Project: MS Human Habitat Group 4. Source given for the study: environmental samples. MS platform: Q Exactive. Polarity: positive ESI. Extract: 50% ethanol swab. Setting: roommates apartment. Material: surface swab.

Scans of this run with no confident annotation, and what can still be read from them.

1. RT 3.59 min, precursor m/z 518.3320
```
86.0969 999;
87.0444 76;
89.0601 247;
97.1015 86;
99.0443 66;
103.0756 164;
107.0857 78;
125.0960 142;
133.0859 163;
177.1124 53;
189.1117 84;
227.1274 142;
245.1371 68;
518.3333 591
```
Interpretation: Tentative formulas, best first: C26H48NO9+, score 0.70. Assuming C26H48NO9+: peaks explained: 227.1274 C12H19O4+, 189.1117 C9H17O4+, 177.1124 C8H17O4+, 125.0960 C8H13O+, 107.0857 C8H11+, 103.0756 C5H11O2+, 99.0443 C5H7O2+, 97.1015 C7H13+, 89.0601 C4H9O2+, 87.0444 C4H7O2+. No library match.

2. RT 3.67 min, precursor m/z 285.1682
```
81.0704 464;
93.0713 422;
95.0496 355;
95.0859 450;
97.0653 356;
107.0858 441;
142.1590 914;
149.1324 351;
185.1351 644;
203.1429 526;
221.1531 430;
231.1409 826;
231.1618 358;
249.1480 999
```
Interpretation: Ion C15H25O5+, likely [M+H]+ of C15H24O5; structure open. Confidence 0.85.
Peaks:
- 249.1480 = C15H21O3+ loss of 2 H2O
- 221.1531 = C14H21O2+ loss of CH2O2 + H2O
- 203.1429 = C14H19O+ loss of CH6O4
- 149.1324 = C11H17+
- 107.0858 = C8H11+
- 97.0653 = C6H9O+
- 95.0859 = C7H11+
- 95.0496 = C6H7O+
- 81.0704 = C6H9+

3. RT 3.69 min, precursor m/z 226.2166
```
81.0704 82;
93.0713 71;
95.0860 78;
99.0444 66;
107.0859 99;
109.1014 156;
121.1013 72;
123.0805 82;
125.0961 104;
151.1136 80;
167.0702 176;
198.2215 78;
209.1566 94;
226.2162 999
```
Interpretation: Best ion formula, uncertain: C14H28NO+.

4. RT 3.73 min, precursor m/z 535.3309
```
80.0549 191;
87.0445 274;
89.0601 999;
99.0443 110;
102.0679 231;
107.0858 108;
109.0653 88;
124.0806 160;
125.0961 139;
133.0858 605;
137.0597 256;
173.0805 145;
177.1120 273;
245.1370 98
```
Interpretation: By mass alone: 109.0653 C7H9O+, 107.0858 C8H11+, 99.0443 C5H7O2+, 89.0601 C4H9O2+, 87.0445 C4H7O2+. Often a marker: 89.0601 (polyethylene glycol unit); isomers are possible. Formula: undetermined. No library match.

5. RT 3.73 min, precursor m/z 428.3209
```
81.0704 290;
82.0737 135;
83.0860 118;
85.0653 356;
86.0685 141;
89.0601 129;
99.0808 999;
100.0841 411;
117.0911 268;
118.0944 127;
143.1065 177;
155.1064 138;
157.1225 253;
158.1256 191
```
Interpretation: By mass alone: 157.1225 C9H17O2+, 117.0911 C6H13O2+, 99.0808 C6H11O+, 89.0601 C4H9O2+, 85.0653 C5H9O+, 83.0860 C6H11+, 81.0704 C6H9+. Formula: undetermined. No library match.

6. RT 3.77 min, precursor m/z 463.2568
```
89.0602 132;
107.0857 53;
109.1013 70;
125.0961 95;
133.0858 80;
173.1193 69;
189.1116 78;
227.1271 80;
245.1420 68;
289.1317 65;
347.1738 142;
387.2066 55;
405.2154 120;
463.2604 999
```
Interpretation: By mass alone: 109.1013 C8H13+, 107.0857 C8H11+, 89.0602 C4H9O2+. Often a marker: 89.0602 (polyethylene glycol unit); isomers are possible. Formula: undetermined. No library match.

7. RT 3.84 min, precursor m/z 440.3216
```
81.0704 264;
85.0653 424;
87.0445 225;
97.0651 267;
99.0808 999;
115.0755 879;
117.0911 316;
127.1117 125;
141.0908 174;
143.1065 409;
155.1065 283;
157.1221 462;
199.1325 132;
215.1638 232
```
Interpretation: Tentative formulas, best first: C21H46NO8+, score 0.62. The first would be C21H42O8 as [M+NH4]+. Assuming C21H46NO8+: peaks explained: 215.1638 C12H23O3+, 199.1325 C11H19O3+, 157.1221 C9H17O2+, 155.1065 C9H15O2+, 143.1065 C8H15O2+, 141.0908 C8H13O2+, 127.1117 C8H15O+, 117.0911 C6H13O2+, 115.0755 C6H11O2+, 99.0808 C6H11O+, 97.0651 C6H9O+, 87.0445 C4H7O2+, 85.0653 C5H9O+, 81.0704 C6H9+. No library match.

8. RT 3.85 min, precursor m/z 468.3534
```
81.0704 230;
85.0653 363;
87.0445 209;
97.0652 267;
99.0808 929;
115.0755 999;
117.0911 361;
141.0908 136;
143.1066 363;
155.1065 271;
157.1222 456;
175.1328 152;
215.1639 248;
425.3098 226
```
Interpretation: By mass alone: 117.0911 C6H13O2+, 115.0755 C6H11O2+, 99.0808 C6H11O+, 97.0652 C6H9O+, 87.0445 C4H7O2+, 85.0653 C5H9O+, 81.0704 C6H9+. Tentative formulas, best first: C23H50NO8+, score 0.39. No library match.
